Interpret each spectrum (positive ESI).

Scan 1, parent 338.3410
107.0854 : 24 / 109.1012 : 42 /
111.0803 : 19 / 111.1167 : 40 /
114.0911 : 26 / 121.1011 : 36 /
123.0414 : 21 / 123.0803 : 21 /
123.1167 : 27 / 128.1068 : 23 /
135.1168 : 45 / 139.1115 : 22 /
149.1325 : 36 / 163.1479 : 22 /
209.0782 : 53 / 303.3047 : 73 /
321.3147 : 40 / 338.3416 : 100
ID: Tentatively the lipid FA 22:1 amide (C22H43NO, [M+H]+). Confidence 0.58. RT = 494 s.
Assigned peaks: 338.3416 precursor; 321.3147 C22H41O+ loss of NH3; 303.3047 C22H39+ loss of H2O + NH3; 163.1479 C12H19+ loss of C10H25NO; 149.1325 C11H17+ loss of C11H27NO; 139.1115 C9H15O+ loss of C13H29N; 135.1168 C10H15+; 128.1068 C7H14NO+; 123.1167 C9H15+; 123.0803 C8H11O+; 121.1011 C9H13+; 114.0911 C6H12NO+; 111.1167 C8H15+; 111.0803 C7H11O+; 109.1012 C8H13+; 107.0854 C8H11+

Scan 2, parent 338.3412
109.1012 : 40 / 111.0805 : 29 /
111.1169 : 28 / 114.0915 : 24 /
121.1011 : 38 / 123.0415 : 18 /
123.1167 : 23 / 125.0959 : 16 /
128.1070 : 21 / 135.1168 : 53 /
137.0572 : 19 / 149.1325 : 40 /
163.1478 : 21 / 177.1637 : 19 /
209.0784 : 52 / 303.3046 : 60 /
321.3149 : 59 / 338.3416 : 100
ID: Tentatively the lipid FA 22:1 amide (C22H43NO, [M+H]+). Confidence 0.58. RT = 500 s.
Assigned peaks: 338.3416 precursor; 321.3149 C22H41O+ loss of NH3; 303.3046 C22H39+ loss of H2O + NH3; 177.1637 C13H21+ loss of C9H23NO; 163.1478 C12H19+ loss of C10H25NO; 149.1325 C11H17+ loss of C11H27NO; 135.1168 C10H15+; 128.1070 C7H14NO+; 125.0959 C8H13O+; 123.1167 C9H15+; 121.1011 C9H13+; 114.0915 C6H12NO+; 111.1169 C8H15+; 111.0805 C7H11O+; 109.1012 C8H13+

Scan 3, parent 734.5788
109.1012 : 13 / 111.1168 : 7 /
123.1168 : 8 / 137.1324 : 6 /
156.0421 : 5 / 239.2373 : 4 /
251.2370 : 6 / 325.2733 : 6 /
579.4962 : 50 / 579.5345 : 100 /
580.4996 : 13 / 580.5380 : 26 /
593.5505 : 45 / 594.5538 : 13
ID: Tentative formulas, best first: C39H81N3O7P+ (97% of fragment height). By mass alone: 137.1324 C10H17+, 123.1168 C9H15+, 111.1168 C8H15+, 109.1012 C8H13+. RT = 501 s

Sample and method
Species: Streptomyces sp.
MS platform: Q Exactive
Method: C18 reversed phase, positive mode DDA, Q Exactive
Extract: methanol
Medium: ISP-2 agar
Material: culture extract
Time: 14 days
Title: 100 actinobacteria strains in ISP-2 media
